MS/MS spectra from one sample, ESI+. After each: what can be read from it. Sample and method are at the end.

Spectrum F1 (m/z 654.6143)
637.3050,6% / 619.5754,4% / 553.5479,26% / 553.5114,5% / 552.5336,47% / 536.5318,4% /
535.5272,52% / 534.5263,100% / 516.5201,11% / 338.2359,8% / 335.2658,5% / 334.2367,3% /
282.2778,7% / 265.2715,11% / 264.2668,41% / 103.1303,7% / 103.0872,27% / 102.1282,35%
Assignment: Small ions: 103.0872 C4H11N2O+, 102.1282 C6H16N+. Elutes at 430 s.

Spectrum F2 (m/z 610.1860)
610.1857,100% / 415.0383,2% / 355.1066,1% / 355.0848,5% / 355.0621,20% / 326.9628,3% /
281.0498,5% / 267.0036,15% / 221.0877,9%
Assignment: Likely siloxane background ion. Confidence 0.95. Elutes at 456 s.

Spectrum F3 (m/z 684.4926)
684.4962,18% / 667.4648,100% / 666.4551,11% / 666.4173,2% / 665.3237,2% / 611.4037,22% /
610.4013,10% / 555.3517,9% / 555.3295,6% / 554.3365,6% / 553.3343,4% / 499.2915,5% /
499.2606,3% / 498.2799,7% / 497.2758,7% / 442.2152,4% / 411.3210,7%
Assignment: Neutral losses: NH3 to 667.4648. Formula candidates: C40H66N3O6+ (score 0.21, explains 85%). Elutes at 457 s.

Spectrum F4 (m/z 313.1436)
313.1456,56% <precursor> / 263.2400,5% / 239.0654,6% / 205.0917,4% / 205.0845,11% <C12H13O3+> / 149.0237,100% <C8H5O3+> /
121.0274,2% / 91.0543,55% <C7H7+> / 65.0377,3%
Assignment: Likely Benzyl butyl phthalate, CCCCOC(=O)c1ccccc1C(=O)OCc1ccccc1 or a close isomer (C19H20O4, [M+H]+). Confidence 0.81. Elutes at 480 s.
Candidates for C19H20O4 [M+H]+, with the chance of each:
  Benzyl butyl phthalate, CCCCOC(=O)c1ccccc1C(=O)OCc1ccccc1 0.45
  other 0.55

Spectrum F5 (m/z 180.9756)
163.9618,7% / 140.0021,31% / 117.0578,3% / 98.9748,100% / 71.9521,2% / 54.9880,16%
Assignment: Likely inorganic or metal-containing ion. Confidence 0.80. Elutes at 483 s.

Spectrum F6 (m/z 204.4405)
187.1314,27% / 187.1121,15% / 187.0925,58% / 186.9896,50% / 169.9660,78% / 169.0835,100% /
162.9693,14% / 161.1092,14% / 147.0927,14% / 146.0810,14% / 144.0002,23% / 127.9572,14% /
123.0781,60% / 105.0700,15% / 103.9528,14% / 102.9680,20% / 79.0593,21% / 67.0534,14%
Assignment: Unassigned. Elutes at 485 s.

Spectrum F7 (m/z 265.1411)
265.1403,11% <precursor> / 205.0803,13% / 191.0644,3% / 149.0228,100% <C8H5O3+>
Assignment: [M+H]+ of C15H20O4; a weak lead is CCCCOC(=O)c1ccccc1C(=O)OCCC or something close to it. Confidence 0.51. Elutes at 485 s.
Candidates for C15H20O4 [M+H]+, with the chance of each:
  CCCCOC(=O)c1ccccc1C(=O)OCCC 0.26
  other 0.74

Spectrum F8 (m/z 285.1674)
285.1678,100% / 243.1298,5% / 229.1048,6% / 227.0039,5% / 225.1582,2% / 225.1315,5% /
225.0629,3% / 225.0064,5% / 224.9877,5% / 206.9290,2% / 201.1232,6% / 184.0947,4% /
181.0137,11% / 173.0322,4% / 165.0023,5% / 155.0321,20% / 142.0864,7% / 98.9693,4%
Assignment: Neutral losses: C4H8 to 229.1048. Elutes at 498 s.

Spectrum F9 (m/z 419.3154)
419.3167,100% <precursor> / 359.0363,17% / 293.1725,19% <C17H25O4+> / 257.0000,14% / 149.0217,60% <C8H5O3+> / 127.1459,10% /
85.1031,17% / 71.0865,13% <C5H11+> / 59.0637,3% / 57.0730,6%
Assignment: Best ion formula, uncertain: C26H43O4+. This ion alone may not settle the call. Confidence 0.89. Elutes at 506 s.

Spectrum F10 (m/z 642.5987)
642.5998,20% <precursor> / 625.5778,5% <C39H77O5+ (NH3 lost)> / 607.5649,100% <C39H75O4+ (H2O + NH3 lost)> / 341.3051,26% <C21H41O3+>
Assignment: Best ion formula, uncertain: C39H80NO5+. Elutes at 536 s.

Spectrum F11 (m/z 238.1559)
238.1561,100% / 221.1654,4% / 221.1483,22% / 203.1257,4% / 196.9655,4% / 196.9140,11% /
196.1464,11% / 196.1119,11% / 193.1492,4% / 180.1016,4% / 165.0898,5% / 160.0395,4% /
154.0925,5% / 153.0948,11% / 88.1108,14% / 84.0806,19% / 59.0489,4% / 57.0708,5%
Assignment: Neutral losses: C2H2O to 196.1464. Small ions: 88.1108 C5H14N+, 84.0806 C5H10N+, 59.0489 C3H7O+, 57.0708 C4H9+. Often a marker: 84.0806 (lysine or pipecolate immonium); isomers are possible. Elutes at 539 s.

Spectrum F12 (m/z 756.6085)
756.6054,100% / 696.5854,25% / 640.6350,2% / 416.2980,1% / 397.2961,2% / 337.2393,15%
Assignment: Neutral losses: C2H4O2 to 696.5854. Formula candidates: C47H82NO6+ (score 0.14, explains 100%). Elutes at 558 s.

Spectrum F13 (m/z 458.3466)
458.3464,100% <precursor> / 441.3192,51% <C25H45O6+ (NH3 lost)> / 441.2749,3% / 441.2520,1% / 398.2926,11% <C22H40NO5+ (C3H8O lost)> / 315.1789,23% <C16H27O6+> /
291.2319,6% / 165.0850,4% / 133.0874,2% / 89.0606,3% / 88.1131,10%
Assignment: Best ion formula, uncertain: C25H48NO6+. This spectrum alone may not be enough to confirm it. Confidence 0.64. Elutes at 562 s.

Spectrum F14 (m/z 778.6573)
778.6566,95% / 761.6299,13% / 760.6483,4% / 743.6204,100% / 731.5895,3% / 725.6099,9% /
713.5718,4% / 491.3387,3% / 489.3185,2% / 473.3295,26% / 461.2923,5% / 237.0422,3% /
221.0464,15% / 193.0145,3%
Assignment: Neutral losses: NH3 to 761.6299, H2O + NH3 to 743.6204. Elutes at 589 s.

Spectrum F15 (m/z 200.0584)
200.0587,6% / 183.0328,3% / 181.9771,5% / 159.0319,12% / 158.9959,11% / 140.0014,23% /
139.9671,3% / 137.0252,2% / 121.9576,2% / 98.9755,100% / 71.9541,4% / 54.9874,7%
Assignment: Probably not a sample metabolite as such: calcium adduct ion, CaC7H14NO3+. Confidence 0.58. Elutes at 597 s.

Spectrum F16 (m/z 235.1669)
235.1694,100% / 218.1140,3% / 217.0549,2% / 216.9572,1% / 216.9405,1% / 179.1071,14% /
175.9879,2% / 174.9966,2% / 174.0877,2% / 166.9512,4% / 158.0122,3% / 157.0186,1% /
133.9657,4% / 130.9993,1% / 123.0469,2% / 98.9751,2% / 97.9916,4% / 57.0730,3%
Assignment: Best ion formula, uncertain: C15H23O2+. This spectrum alone may not be enough to confirm it. Elutes at 606 s.

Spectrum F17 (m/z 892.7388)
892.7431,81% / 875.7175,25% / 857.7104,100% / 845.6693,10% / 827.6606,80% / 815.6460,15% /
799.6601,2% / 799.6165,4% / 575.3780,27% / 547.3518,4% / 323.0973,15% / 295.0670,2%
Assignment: Best ion formula, uncertain: C55H99NNaO6+. This ion alone may not settle the call. Elutes at 617 s.

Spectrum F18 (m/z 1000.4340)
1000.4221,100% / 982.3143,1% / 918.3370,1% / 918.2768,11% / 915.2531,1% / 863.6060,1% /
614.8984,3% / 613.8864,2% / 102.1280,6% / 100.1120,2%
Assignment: Small ions: 102.1280 C6H16N+, 100.1120 C6H14N+. Elutes at 629 s.

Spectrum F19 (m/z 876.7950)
876.7956,100% <precursor> / 873.9630,1% / 859.7587,1% / 858.7141,3% / 858.6788,1% / 828.6565,1% /
816.6678,3% / 800.6368,2% / 605.5458,2% <C39H73O4+> / 603.5308,22% <C39H71O4+> / 579.5344,2% <C37H71O4+> / 577.5159,35% <C37H69O4+> /
576.5079,1% / 575.4954,3% / 551.5031,1%
Assignment: Best ion formula, uncertain: C55H106NO6+. Elutes at 639 s.

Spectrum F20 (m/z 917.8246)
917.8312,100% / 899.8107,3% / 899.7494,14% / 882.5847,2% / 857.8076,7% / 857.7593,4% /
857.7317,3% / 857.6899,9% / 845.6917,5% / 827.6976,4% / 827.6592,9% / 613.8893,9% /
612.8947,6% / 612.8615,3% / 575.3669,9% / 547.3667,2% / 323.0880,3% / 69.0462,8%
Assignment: Neutral losses: H2O to 899.8107, C2H4O2 to 857.8076. Elutes at 656 s.

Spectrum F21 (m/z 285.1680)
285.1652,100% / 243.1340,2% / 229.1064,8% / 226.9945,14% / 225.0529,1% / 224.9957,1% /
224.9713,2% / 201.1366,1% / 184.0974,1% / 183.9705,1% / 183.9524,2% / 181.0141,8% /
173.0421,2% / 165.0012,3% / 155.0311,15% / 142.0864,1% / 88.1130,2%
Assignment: Neutral losses: C4H8 to 229.1064. Small ions: 88.1130 C5H14N+. Elutes at 690 s.

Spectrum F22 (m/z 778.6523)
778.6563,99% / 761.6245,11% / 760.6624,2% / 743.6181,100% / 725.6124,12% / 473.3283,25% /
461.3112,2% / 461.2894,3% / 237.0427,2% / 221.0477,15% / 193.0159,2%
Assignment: Neutral losses: NH3 to 761.6245, H2O + NH3 to 743.6181. Elutes at 721 s.

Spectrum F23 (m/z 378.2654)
378.2612,100% <precursor> / 361.0941,8% / 343.2301,17% / 318.0029,4% / 317.9717,4% / 311.0271,5% /
297.0042,12% / 295.1866,6% / 293.1999,8% / 284.9691,3% / 262.0465,4% / 257.9680,15% /
256.9633,9% / 218.0597,6% / 149.0220,5% <C8H5O3+> / 100.1126,67% <C6H14N+> / 88.1127,4% <C5H14N+> / 83.0859,5% <C6H11+>
Assignment: Best ion formula, uncertain: C22H36NO4+. This spectrum alone may not be enough to confirm it. Confidence 0.61. Elutes at 749 s.
Candidates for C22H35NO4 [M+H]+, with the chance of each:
  CCCCCCCCOC(=O)c1ccccc1C(=O)OCCN(CC)CC 0.10
  other 0.90

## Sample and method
Method: positive mode QTOF lipidomics
Material: lipid standard mixture
Run type: standard
Title: Metabolomics Workbench ST000678 - GNPS - Functional genomics study on Non Alcoholic fatty liver disease (NAFLD)
